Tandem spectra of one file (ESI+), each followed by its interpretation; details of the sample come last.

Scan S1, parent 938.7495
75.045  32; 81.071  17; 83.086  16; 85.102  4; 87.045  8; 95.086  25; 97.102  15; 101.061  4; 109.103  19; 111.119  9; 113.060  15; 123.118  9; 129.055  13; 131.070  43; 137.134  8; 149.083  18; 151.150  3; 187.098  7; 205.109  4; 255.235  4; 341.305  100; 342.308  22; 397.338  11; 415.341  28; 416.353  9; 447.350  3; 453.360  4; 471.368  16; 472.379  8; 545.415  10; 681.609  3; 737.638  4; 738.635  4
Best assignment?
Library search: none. No confident formula. Small ions: 149.083 C7H9N4+, 129.055 C6H9O3+, 113.060 C6H9O2+, 97.102 C7H13+, 95.086 C7H11+, 83.086 C6H11+, 75.045 C3H7O2+. RT 7.0 min.

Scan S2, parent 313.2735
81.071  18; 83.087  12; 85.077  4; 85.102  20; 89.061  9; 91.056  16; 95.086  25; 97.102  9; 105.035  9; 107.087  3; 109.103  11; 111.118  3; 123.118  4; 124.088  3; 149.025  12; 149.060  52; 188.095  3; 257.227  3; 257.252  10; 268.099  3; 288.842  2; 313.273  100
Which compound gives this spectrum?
Ion formula probably C19H37O3+. May be an in-source fragment. (p = 0.79). RT 7.0 min.
Peaks:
  313.273: precursor
  123.118: C9H15+
  111.118: C8H15+
  109.103: C8H13+
  107.087: C8H11+
  97.102: C7H13+
  95.086: C7H11+
  85.102: C6H13+
  83.087: C6H11+
  81.071: C6H9+

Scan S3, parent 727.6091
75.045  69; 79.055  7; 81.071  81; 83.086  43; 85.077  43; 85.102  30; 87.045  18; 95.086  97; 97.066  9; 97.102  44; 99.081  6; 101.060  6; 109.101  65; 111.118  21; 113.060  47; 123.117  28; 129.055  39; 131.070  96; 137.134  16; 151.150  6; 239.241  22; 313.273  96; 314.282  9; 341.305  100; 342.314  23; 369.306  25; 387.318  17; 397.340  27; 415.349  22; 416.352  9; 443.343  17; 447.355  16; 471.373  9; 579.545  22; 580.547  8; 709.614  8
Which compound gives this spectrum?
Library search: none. No confident formula. Small ions: 131.070 C6H11O3+, 129.055 C6H9O3+, 123.117 C9H15+, 113.060 C6H9O2+, 109.101 C8H13+, 101.060 C5H9O2+, 99.081 C6H11O+, 97.102 C7H13+, 95.086 C7H11+, 85.102 C6H13+, 85.077 C4H9N2+, 83.086 C6H11+, 81.071 C6H9+, 75.045 C3H7O2+. RT 7.1 min.

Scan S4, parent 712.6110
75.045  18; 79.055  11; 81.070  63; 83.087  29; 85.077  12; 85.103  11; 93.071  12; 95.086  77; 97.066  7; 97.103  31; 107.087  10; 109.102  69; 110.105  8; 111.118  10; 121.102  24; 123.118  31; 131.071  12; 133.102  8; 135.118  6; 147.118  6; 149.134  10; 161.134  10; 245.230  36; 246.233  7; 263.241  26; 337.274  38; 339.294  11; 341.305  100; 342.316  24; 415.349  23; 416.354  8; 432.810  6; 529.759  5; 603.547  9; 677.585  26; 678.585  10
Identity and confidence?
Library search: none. No confident formula. Small ions: 161.134 C12H17+, 135.118 C10H15+, 133.102 C10H13+, 131.071 C6H11O3+, 111.118 C8H15+, 109.102 C8H13+, 107.087 C8H11+, 95.086 C7H11+, 81.070 C6H9+. RT 7.0 min.

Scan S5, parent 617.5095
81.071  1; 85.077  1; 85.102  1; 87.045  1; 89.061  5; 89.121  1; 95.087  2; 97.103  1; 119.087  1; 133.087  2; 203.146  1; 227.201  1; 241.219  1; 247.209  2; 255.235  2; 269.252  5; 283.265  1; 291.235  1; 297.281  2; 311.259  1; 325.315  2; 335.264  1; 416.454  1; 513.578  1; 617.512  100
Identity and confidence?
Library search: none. No confident formula. Small ions: 133.087 C6H13O3+, 95.087 C7H11+, 85.077 C4H9N2+. Commonly read as 133.087 (polyethylene glycol unit), though other structures fit. RT 7.0 min.

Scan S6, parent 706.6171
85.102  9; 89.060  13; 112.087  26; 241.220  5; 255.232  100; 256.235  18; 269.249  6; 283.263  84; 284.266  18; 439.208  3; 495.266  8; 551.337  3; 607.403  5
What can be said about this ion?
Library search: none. No confident formula. Small ions: 112.087 C5H10N3+, 89.060 C4H9O2+, 85.102 C6H13+. RT 7.0 min.

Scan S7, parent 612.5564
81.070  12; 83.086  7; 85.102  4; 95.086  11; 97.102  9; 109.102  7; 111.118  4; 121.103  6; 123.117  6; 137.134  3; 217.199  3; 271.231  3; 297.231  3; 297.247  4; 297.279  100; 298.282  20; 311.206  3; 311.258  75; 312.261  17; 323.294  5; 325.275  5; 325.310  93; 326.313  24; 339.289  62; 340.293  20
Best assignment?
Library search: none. No confident formula. Small ions: 123.117 C9H15+, 109.102 C8H13+, 97.102 C7H13+, 95.086 C7H11+, 83.086 C6H11+, 81.070 C6H9+. RT 7.0 min.

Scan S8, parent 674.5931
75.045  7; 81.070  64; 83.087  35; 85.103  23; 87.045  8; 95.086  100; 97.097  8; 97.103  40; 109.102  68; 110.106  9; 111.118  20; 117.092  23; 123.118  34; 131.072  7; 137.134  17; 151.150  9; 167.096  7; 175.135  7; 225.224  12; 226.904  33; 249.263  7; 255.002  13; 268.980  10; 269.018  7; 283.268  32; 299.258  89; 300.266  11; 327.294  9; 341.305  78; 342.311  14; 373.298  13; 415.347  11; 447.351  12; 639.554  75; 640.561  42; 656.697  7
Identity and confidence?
Ion formula probably C39H80NO7+. RT 7.1 min.

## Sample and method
Source: Homo sapiens
Acquired on: Q Exactive
Preparation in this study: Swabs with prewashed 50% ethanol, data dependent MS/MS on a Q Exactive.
Material: skin or object surface swab
Extract: 50% ethanol swab
Project: MS Group 4 Person 4.1 through 4.4
